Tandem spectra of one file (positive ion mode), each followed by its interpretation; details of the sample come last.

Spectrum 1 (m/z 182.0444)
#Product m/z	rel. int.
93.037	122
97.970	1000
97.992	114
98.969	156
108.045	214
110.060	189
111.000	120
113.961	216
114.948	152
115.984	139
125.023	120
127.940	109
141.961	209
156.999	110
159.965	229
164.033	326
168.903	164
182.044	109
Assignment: Ion formula probably C8H8NO4+. Some main peaks are unassigned, so the spectrum may be mixed. tR 100 s.

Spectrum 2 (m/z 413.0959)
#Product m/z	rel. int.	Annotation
108.963	107
146.118	101
152.021	105	C3H6NO6+
183.114	121
196.067	208
215.163	116
218.041	1000	C9H9NNaO4+
219.052	110
226.039	171
238.011	126
249.984	104
256.023	105
283.092	112
286.221	113
327.948	121
371.072	102	C17H16NaO8+
390.020	120
396.014	107
Assignment: Ion formula probably C18H18N2NaO8+. Another ion of the same compound would help confirm this. Estimated probability 0.83. tR 136 s.

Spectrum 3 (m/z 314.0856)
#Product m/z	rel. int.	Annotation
108.045	243	C6H6NO+
120.046	378	C7H6NO+
120.066	84	C4H10NO3+
129.102	183
136.039	366	C7H6NO2+
146.026	173
147.036	99
148.039	1000	C8H6NO2+
149.043	96
151.040	106	C8H7O3+
158.022	76
166.050	521	C8H8NO3+
176.977	128
263.878	77
279.035	135
281.053	494
299.068	456
299.102	137
Assignment: C13H16NO8+; most likely C13H15NO8 as [M+H]+. No structure assigned. This scan alone may not settle the call. Estimated probability 0.79. tR 188 s.

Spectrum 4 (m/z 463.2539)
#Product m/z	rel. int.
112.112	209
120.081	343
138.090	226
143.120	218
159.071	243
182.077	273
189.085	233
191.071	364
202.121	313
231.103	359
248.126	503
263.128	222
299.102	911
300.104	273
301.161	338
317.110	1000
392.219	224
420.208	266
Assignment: Formula candidates: C23H35N4O6+, score 0.68. The first would be C23H34N4O6 as [M+H]+. Assuming C23H35N4O6+: main product ions: 420.208 C21H30N3O6+, 392.219 C20H30N3O5+, 317.110 C16H17N2O5+, 299.102 C11H15N4O6+, 263.128 C15H19O4+, 231.103 C14H15O3+, 191.071 C11H11O3+, 189.085 C7H13N2O4+, 182.077 C4H12N3O5+, 143.120 C7H15N2O+, 120.081 C8H10N+, 112.112 C7H14N+. tR 231 s.

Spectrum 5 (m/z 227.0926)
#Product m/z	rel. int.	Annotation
103.059	121
117.062	64
118.067	89	C8H8N+
128.050	85	C9H6N+
130.066	86	C9H8N+
137.043	87
145.077	337	C9H9N2+
157.069	128
172.087	793	C10H10N3+
173.088	157
182.070	71	C11H8N3+
183.065	68	C10H7N4+
184.077	118
197.080	101
198.090	101
199.097	637	C11H11N4+
200.098	140
227.092	1000	C12H11N4O+ precursor
Assignment: Ion formula probably C12H11N4O+. Estimated probability 0.57. tR 244 s.

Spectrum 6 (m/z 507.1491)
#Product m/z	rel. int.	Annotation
110.072	46	C5H8N3+
120.080	34
129.107	43
172.087	25
187.141	25
200.081	27
228.135	28
243.088	225
244.089	51	C16H10N3+
249.160	34
265.069	1000
265.113	46
266.074	179
267.076	26
283.077	35
299.046	35
317.055	50
335.065	37
Assignment: Ion formula probably C24H20N8NaO4+. Estimated probability 0.79. tR 259 s.

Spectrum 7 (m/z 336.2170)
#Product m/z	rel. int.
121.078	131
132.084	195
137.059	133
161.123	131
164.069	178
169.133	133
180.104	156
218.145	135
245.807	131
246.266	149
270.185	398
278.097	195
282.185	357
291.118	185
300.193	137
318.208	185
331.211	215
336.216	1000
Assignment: Ion formula probably C19H30NO4+. Some main peaks are unassigned, so the spectrum may be mixed. tR 267 s.

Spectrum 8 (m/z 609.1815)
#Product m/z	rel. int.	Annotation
153.019	91	C7H5O4+
179.042	41
195.030	82	C9H7O5+
204.093	39
220.878	38
285.134	38
295.179	44
301.070	1000	C16H13O6+
302.072	178
303.083	192
304.092	53
315.078	45
435.269	41
463.117	121
463.194	59	C24H31O9+
465.117	42	C25H21O9+
479.167	40
518.439	40
Assignment: Tentatively Diosmin, COc1ccc(-c2cc(=O)c3c(O)cc(OC4OC(COC5OC(C)C(O)C(O)C5O)C(O)C(O)C4O)cc3o2)cc1O or a related isomer (C28H32O15, [M+H]+). Estimated probability 0.70. tR 277 s.
Candidates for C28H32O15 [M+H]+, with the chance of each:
Diosmin, COc1ccc(-c2cc(=O)c3c(O)cc(OC4OC(COC5OC(C)C(O)C(O)C5O)C(O)C(O)C4O)cc3o2)cc1O 0.20
COc1ccc(-c2oc3cc(OC4OC(CO)C(O)C(O)C4OC4OC(C)C(O)C(O)C4O)cc(O)c3c(=O)c2O)cc1 0.10
other 0.70

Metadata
Sample origin: Homo sapiens
Mass spectrometer: maXis
Study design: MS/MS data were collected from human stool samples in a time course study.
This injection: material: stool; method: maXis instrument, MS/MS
Study: Human Stool Study from Human Stool
